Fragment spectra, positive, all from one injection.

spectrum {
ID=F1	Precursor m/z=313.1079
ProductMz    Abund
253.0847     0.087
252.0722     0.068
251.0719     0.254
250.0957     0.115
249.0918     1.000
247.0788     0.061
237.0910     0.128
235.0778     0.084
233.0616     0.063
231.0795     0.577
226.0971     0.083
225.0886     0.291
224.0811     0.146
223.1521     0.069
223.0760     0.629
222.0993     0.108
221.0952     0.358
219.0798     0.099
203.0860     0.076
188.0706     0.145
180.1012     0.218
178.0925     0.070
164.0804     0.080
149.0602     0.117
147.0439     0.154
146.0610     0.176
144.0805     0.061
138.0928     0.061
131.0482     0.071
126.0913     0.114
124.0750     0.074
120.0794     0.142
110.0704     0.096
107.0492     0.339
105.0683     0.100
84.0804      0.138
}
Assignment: Fragments with one fitting formula: 126.0913 C7H12NO+, 107.0492 C7H7O+, 84.0804 C5H10N+. No formula scored well. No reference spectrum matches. Retention 3.2 min.

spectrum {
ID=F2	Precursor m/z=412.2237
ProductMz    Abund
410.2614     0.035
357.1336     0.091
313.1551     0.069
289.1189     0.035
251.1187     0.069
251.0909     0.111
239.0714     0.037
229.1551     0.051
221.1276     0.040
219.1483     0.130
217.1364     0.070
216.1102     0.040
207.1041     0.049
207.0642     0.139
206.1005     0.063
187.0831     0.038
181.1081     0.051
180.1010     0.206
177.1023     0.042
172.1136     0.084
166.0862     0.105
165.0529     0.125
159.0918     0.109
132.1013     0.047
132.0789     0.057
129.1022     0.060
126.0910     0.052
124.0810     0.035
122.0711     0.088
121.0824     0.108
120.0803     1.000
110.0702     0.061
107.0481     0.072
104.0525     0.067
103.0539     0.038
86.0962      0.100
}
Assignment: Ion formula probably C23H30N3O4+. Retention 3.3 min.
Ranked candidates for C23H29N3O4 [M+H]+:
- Phe-Val-Phe, CC(C)C(NC(=O)C(N)Cc1ccccc1)C(=O)NC(Cc1ccccc1)C(=O)O, p=16%
- Phe-Phe-Val, CC(C)C(NC(=O)C(Cc1ccccc1)NC(=O)C(N)Cc1ccccc1)C(=O)O, p=9%
- Val-Phe-Phe, CC(C)C(N)C(=O)NC(Cc1ccccc1)C(=O)NC(Cc1ccccc1)C(=O)O, p=3%
- something else, p=72%

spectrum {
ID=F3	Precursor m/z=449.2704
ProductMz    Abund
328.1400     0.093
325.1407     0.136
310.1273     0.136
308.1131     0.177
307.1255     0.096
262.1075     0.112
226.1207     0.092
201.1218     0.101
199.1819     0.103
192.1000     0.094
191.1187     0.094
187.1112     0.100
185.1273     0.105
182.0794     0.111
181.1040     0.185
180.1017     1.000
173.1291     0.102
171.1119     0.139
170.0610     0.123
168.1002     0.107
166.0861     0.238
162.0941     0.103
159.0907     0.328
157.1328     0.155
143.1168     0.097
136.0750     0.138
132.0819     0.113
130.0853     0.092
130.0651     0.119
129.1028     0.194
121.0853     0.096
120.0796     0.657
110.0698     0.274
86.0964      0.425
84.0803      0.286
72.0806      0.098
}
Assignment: Fragments with one fitting formula: 159.0907 C10H11N2+, 86.0964 C5H12N+, 84.0803 C5H10N+. No formula scored well. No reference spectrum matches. Retention 3.3 min.

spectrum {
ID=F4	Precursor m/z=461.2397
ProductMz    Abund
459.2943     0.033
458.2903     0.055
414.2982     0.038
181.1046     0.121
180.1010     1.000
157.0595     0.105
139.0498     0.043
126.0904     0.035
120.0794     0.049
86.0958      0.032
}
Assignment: Fragments with one fitting formula: 157.0595 C6H9N2O3+. Ranked ion formulas (unconfirmed): C23H33N4O6+ (77% of fragment height). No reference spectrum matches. Retention 3.4 min.

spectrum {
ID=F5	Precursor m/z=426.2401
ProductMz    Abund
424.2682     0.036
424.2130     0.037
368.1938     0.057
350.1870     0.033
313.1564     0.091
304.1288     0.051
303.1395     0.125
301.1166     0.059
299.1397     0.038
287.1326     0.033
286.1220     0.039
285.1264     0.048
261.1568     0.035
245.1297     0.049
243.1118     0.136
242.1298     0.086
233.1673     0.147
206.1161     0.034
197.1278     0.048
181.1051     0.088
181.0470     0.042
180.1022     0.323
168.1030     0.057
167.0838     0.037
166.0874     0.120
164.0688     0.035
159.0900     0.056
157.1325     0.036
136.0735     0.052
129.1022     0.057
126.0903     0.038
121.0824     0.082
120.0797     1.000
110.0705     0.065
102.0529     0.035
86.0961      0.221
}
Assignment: Tentatively Leu-Phe-Phe, CC(C)CC(N)C(=O)NC(Cc1ccccc1)C(=O)NC(Cc1ccccc1)C(=O)O or a related isomer (C24H31N3O4, [M+H]+). Likely class: Polypeptides. Retention 3.4 min.
Ranked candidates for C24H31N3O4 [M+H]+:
- Leu-Phe-Phe, CC(C)CC(N)C(=O)NC(Cc1ccccc1)C(=O)NC(Cc1ccccc1)C(=O)O, p=10%
- Ile-Phe-Phe, CCC(C)C(N)C(=O)NC(Cc1ccccc1)C(=O)NC(Cc1ccccc1)C(=O)O, p=4%
- something else, p=86%

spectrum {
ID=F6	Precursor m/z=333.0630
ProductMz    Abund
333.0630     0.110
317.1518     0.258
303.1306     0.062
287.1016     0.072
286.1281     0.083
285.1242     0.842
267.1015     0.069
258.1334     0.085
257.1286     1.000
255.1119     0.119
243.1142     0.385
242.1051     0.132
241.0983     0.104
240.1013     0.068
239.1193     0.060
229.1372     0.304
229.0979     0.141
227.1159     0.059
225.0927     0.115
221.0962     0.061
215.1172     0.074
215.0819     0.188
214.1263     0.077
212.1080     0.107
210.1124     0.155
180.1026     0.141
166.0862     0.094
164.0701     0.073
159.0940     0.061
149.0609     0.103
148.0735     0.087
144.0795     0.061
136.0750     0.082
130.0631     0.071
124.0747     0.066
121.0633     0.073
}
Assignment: The ion is C12H14N4NaO4S+. This ion alone may not settle the call. Much of the strong signal is not assigned to this ion. Retention 3.5 min.

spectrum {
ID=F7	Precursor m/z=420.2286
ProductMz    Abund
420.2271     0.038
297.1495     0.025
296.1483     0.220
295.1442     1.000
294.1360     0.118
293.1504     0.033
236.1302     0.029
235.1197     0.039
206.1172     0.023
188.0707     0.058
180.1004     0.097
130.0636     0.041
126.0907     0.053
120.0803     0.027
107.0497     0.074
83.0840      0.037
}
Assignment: Ion formula probably C25H30N3O3+. Retention 3.6 min.

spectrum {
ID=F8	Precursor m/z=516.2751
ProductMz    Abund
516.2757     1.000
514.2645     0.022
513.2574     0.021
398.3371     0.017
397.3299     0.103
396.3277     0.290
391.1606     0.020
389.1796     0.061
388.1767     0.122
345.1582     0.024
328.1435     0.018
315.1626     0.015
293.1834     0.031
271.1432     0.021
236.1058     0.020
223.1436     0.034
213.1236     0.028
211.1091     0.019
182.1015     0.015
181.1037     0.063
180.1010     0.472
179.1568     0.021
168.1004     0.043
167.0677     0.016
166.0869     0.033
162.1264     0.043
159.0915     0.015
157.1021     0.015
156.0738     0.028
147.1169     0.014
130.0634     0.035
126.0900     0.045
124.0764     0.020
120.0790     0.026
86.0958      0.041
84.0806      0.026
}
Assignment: Ion formula probably C27H43NNaO5S+. This ion alone may not settle the call. Retention 3.7 min.

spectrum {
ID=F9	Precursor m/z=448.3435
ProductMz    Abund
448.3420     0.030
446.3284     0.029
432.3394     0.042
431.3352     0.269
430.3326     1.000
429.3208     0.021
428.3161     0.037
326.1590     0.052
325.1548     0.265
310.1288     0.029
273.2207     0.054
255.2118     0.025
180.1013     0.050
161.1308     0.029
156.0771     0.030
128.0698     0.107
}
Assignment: Peaks explained: 273.2207 C19H29O+, 180.1013 C10H14NO2+, 128.0698 C6H10NO2+. The ion is C27H46NO4+. Retention 3.7 min.

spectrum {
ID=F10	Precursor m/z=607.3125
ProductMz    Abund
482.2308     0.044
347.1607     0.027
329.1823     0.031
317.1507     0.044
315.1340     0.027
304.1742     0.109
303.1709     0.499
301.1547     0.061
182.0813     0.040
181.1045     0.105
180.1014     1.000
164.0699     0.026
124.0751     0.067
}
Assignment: Assigned ions: 482.2308 C31H32NO4+, 301.1547 C17H21N2O3+, 180.1014 C10H14NO2+, 124.0751 C7H10NO+. Ion C33H43N4O7+, likely [M+H]+ of C33H42N4O7; structure open. Retention 3.8 min.

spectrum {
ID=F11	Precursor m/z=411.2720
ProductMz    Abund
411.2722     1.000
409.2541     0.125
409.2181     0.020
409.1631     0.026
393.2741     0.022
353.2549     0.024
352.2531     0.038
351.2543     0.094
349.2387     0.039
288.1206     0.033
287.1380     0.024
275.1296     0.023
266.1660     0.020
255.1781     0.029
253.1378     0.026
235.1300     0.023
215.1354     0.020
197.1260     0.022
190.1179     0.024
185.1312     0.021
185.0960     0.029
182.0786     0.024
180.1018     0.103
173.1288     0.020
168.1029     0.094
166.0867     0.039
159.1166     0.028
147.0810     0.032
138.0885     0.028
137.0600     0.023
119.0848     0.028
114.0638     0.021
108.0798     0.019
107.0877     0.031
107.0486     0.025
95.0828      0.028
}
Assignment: Fragments with one fitting formula: 159.1166 C12H15+, 137.0600 C8H9O2+, 119.0848 C9H11+. No formula scored well. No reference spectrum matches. Retention 3.9 min.

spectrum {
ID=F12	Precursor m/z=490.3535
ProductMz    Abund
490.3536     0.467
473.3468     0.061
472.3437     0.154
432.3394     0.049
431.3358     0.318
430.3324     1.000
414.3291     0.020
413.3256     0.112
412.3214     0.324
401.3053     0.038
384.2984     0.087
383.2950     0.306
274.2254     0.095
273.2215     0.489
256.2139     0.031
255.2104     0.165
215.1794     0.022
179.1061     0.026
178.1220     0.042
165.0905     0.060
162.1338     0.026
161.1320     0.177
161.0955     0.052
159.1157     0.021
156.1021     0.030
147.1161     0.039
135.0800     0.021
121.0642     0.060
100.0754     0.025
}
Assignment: Fragment formulas: 412.3214 C27H42NO2+, 273.2215 C19H29O+, 161.1320 C12H17+. Ion C29H48NO5+, likely [M+H]+ of C29H47NO5; structure open. Retention 4.0 min.

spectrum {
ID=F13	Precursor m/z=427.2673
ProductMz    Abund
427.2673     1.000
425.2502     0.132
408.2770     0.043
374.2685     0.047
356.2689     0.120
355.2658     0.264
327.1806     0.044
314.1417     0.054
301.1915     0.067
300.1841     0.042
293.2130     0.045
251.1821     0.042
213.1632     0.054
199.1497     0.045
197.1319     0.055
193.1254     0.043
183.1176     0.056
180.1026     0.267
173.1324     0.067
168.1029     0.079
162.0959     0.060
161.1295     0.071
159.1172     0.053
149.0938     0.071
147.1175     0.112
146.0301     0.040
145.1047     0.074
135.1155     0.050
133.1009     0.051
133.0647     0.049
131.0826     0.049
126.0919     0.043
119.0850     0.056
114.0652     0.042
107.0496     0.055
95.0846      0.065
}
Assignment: Fragments with one fitting formula: 173.1324 C13H17+, 119.0850 C9H11+, 95.0846 C7H11+. No formula scored well. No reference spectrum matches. Retention 4.0 min.

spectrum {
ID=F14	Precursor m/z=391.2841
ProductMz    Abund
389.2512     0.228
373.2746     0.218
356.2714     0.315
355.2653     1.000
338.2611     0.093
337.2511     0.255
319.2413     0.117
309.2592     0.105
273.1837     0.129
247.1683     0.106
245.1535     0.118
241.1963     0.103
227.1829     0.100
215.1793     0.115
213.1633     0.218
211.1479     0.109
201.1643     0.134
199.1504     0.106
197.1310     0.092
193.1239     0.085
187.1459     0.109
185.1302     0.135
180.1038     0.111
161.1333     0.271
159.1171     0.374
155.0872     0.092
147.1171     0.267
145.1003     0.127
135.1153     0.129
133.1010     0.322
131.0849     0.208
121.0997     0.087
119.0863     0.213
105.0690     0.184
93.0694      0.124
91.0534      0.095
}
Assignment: Mass differences fit 3 H2O to 337.2511. The ion is C24H39O4+. This scan alone may not settle the call. Retention 4.1 min.

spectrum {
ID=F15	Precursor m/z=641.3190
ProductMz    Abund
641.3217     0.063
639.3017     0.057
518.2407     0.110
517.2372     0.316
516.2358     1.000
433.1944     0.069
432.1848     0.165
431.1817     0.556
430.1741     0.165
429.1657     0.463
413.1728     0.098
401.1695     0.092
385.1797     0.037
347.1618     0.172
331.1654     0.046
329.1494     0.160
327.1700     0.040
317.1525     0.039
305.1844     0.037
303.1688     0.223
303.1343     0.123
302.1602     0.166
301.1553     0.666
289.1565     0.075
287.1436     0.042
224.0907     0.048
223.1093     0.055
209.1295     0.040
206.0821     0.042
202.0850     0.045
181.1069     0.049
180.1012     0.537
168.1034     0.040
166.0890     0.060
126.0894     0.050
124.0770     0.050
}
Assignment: Ranked ion formulas (unconfirmed): C33H45N4O9+ (94% of fragment height). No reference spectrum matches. Retention 4.3 min.

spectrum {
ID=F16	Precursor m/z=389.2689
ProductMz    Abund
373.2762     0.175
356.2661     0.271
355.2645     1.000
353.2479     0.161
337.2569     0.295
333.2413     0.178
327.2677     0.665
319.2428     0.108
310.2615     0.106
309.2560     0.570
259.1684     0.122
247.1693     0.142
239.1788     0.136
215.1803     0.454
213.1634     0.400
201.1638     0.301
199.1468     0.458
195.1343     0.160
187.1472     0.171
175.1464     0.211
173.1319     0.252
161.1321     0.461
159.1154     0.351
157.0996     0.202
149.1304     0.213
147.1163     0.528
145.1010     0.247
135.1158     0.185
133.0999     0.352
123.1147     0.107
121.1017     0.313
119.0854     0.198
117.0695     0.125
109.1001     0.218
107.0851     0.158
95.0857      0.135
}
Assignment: The ion is C24H37O4+. Retention 4.7 min.
Ranked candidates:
- 3,12-Diketocholanic acid, CC(CCC(=O)O)C1CCC2C3CCC4CC(=O)CCC4(C)C3CC(=O)C12C as [M+H]+, p=6%
- 3-alpha-7-beta-12-keto, CC(CCC(=O)O)C1CCC2C3C(O)CC4CC(O)CCC4(C)C3CC(=O)C12C as [M+H-H2O]+, p=5%
- something else, p=89%

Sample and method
Organism or sample type: Homo sapiens
Instrument: maXis
Material: homogenized human fecal material
Method: positive polarity, maXis Q-TOF
Project: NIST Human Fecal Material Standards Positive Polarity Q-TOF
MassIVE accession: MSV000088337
